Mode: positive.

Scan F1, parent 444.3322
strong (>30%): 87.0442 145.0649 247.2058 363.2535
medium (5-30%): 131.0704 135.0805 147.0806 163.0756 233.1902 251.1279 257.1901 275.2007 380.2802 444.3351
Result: By mass alone: 135.0805 C9H11O+, 131.0704 C6H11O3+, 87.0442 C4H7O2+. No formula scored well. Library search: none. RT 652 s.

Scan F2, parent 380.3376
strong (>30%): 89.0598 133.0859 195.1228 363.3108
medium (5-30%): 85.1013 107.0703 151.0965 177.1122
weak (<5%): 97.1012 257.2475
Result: By mass alone: 151.0965 C6H15O4+, 133.0859 C6H13O3+, 107.0703 C4H11O3+, 89.0598 C4H9O2+, 85.1013 C6H13+. No formula scored well. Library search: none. RT 654 s.

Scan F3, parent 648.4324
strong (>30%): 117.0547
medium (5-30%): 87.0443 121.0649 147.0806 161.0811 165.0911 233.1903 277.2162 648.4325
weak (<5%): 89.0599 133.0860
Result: By mass alone: 161.0811 C7H13O4+, 121.0649 C8H9O+, 117.0547 C5H9O3+, 87.0443 C4H7O2+. No formula scored well. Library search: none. RT 639 s.

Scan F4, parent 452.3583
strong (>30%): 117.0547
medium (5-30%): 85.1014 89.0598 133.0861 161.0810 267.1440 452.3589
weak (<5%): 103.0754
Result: By mass alone: 161.0810 C7H13O4+, 133.0861 C6H13O3+, 117.0547 C5H9O3+, 89.0598 C4H9O2+, 85.1014 C6H13+. No formula scored well. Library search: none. RT 657 s.

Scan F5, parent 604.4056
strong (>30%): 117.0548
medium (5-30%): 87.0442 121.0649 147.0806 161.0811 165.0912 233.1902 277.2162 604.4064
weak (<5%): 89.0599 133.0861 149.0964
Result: By mass alone: 161.0811 C7H13O4+, 121.0649 C8H9O+, 117.0548 C5H9O3+, 87.0442 C4H7O2+. No formula scored well. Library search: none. RT 645 s.

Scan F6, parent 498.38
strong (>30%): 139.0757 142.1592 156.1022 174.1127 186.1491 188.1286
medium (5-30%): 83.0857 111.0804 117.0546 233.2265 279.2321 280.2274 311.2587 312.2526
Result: By mass alone: 174.1127 C8H16NO3+, 156.1022 C8H14NO2+, 142.1592 C9H20N+, 139.0757 C8H11O2+, 117.0546 C5H9O3+, 111.0804 C7H11O+, 83.0857 C6H11+. No formula scored well. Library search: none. RT 643 s.

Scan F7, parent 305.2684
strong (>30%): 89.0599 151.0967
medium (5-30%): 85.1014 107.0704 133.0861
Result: By mass alone: 151.0967 C6H15O4+, 133.0861 C6H13O3+, 107.0704 C4H11O3+, 89.0599 C4H9O2+, 85.1014 C6H13+. No formula scored well. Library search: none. RT 639 s.

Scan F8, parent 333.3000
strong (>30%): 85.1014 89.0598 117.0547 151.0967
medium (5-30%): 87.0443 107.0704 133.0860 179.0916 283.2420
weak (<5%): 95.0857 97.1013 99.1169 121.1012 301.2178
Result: By mass alone: 151.0967 C6H15O4+, 133.0860 C6H13O3+, 117.0547 C5H9O3+, 107.0704 C4H11O3+, 89.0598 C4H9O2+, 87.0443 C4H7O2+, 85.1014 C6H13+. No formula scored well. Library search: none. RT 654 s.

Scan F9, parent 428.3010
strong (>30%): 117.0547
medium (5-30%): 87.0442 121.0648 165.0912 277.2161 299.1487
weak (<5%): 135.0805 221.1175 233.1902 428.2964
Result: By mass alone: 121.0648 C8H9O+, 117.0547 C5H9O3+, 87.0442 C4H7O2+. No formula scored well. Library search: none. RT 653 s.

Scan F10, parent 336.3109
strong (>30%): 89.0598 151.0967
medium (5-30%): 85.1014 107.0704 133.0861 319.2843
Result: By mass alone: 151.0967 C6H15O4+, 133.0861 C6H13O3+, 107.0704 C4H11O3+, 89.0598 C4H9O2+, 85.1014 C6H13+. No formula scored well. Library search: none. RT 655 s.

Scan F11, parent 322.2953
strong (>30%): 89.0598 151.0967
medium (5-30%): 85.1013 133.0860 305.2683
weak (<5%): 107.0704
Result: By mass alone: 151.0967 C6H15O4+, 89.0598 C4H9O2+, 85.1013 C6H13+. No formula scored well. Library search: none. RT 638 s.

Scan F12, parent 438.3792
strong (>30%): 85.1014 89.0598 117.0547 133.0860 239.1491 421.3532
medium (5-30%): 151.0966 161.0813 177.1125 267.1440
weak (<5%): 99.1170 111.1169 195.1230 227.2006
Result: By mass alone: 161.0813 C7H13O4+, 151.0966 C6H15O4+, 133.0860 C6H13O3+, 117.0547 C5H9O3+, 89.0598 C4H9O2+, 85.1014 C6H13+. No formula scored well. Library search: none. RT 654 s.

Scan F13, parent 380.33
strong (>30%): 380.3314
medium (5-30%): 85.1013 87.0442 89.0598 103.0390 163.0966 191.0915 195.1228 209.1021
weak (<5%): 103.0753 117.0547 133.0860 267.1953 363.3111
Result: By mass alone: 163.0966 C7H15O4+, 133.0860 C6H13O3+, 117.0547 C5H9O3+, 103.0753 C5H11O2+, 103.0390 C4H7O3+, 89.0598 C4H9O2+, 87.0442 C4H7O2+, 85.1013 C6H13+. No formula scored well. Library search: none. RT 634 s.

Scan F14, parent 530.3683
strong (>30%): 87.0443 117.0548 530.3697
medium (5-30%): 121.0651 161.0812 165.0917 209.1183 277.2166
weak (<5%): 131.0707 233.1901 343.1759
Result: By mass alone: 165.0917 C10H13O2+, 161.0812 C7H13O4+, 121.0651 C8H9O+, 117.0548 C5H9O3+, 87.0443 C4H7O2+. No formula scored well. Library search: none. RT 645 s.

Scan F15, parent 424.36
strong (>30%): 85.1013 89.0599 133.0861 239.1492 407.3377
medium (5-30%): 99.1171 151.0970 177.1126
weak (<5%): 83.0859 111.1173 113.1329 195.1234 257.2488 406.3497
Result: By mass alone: 151.0970 C6H15O4+, 133.0861 C6H13O3+, 99.1171 C7H15+, 89.0599 C4H9O2+, 85.1013 C6H13+. No formula scored well. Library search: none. RT 641 s.

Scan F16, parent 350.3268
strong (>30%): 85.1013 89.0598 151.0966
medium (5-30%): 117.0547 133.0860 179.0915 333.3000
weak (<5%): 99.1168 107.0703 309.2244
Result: By mass alone: 151.0966 C6H15O4+, 133.0860 C6H13O3+, 117.0547 C5H9O3+, 89.0598 C4H9O2+, 85.1013 C6H13+. No formula scored well. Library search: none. RT 653 s.

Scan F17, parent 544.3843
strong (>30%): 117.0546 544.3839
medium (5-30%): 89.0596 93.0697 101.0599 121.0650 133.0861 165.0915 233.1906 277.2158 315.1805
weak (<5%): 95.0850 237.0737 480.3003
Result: By mass alone: 165.0915 C10H13O2+, 133.0861 C6H13O3+, 121.0650 C8H9O+, 117.0546 C5H9O3+, 101.0599 C5H9O2+, 93.0697 C7H9+, 89.0596 C4H9O2+. No formula scored well. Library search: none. RT 645 s.

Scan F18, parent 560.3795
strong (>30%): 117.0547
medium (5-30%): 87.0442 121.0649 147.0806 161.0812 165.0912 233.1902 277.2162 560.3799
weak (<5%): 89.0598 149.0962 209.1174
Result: By mass alone: 161.0812 C7H13O4+, 121.0649 C8H9O+, 117.0547 C5H9O3+, 87.0442 C4H7O2+. No formula scored well. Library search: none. RT 647 s.

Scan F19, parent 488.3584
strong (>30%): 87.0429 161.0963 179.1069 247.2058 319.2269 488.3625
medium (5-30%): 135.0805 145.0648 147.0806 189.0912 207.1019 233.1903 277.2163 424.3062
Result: By mass alone: 135.0805 C9H11O+. No formula scored well. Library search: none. RT 651 s.

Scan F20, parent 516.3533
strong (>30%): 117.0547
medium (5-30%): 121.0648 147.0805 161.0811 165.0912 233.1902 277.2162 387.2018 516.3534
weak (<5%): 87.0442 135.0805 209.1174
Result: By mass alone: 161.0811 C7H13O4+, 121.0648 C8H9O+, 117.0547 C5H9O3+. No formula scored well. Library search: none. RT 648 s.

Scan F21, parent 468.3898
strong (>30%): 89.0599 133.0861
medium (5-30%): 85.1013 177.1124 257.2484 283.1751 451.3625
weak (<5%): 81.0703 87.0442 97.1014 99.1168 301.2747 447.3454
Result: By mass alone: 133.0861 C6H13O3+, 89.0599 C4H9O2+, 85.1013 C6H13+. No formula scored well. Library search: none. RT 654 s.

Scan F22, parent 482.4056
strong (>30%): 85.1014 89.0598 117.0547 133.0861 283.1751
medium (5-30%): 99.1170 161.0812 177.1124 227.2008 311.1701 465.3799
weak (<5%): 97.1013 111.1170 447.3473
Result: By mass alone: 161.0812 C7H13O4+, 133.0861 C6H13O3+, 117.0547 C5H9O3+, 99.1170 C7H15+, 89.0598 C4H9O2+, 85.1014 C6H13+. No formula scored well. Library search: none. RT 651 s.

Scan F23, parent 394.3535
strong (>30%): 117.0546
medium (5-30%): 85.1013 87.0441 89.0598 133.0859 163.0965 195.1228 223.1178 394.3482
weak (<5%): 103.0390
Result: By mass alone: 133.0859 C6H13O3+, 117.0546 C5H9O3+, 89.0598 C4H9O2+, 87.0441 C4H7O2+, 85.1013 C6H13+. No formula scored well. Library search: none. RT 657 s.

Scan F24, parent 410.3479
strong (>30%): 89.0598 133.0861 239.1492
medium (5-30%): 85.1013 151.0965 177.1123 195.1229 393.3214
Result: By mass alone: 151.0965 C6H15O4+, 133.0861 C6H13O3+, 89.0598 C4H9O2+, 85.1013 C6H13+. No formula scored well. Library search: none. RT 637 s.

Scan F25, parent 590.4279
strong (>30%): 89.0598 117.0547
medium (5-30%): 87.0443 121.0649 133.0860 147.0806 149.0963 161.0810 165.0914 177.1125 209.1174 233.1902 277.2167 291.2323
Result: By mass alone: 165.0914 C10H13O2+, 161.0810 C7H13O4+, 149.0963 C10H13O+, 133.0860 C6H13O3+, 121.0649 C8H9O+, 117.0547 C5H9O3+, 89.0598 C4H9O2+, 87.0443 C4H7O2+. No formula scored well. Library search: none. RT 641 s.

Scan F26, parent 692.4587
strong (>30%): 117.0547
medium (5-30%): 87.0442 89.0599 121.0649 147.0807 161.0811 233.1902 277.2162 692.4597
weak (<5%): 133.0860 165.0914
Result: By mass alone: 161.0811 C7H13O4+, 121.0649 C8H9O+, 117.0547 C5H9O3+, 89.0599 C4H9O2+, 87.0442 C4H7O2+. No formula scored well. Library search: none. RT 638 s.

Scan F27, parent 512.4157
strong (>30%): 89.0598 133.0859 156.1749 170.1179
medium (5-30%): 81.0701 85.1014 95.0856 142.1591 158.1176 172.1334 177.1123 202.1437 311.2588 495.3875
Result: By mass alone: 172.1334 C9H18NO2+, 170.1179 C9H16NO2+, 158.1176 C8H16NO2+, 156.1749 C10H22N+, 142.1591 C9H20N+, 133.0859 C6H13O3+, 95.0856 C7H11+, 89.0598 C4H9O2+, 85.1014 C6H13+, 81.0701 C6H9+. No formula scored well. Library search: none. RT 653 s.

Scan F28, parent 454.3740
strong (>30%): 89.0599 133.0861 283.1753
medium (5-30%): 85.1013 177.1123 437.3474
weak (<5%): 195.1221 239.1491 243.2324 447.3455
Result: By mass alone: 133.0861 C6H13O3+, 89.0599 C4H9O2+, 85.1013 C6H13+. No formula scored well. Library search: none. RT 638 s.

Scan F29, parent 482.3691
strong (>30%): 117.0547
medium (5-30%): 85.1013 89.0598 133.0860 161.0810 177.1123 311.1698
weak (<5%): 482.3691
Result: By mass alone: 161.0810 C7H13O4+, 133.0860 C6H13O3+, 117.0547 C5H9O3+, 89.0598 C4H9O2+, 85.1013 C6H13+. No formula scored well. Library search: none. RT 655 s.

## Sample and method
Source given for the study: environmental samples
MS platform: Q Exactive
Extract: solid-phase extraction (PPL)
Material: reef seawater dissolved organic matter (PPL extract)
Setting: coral reef, Moorea
Project: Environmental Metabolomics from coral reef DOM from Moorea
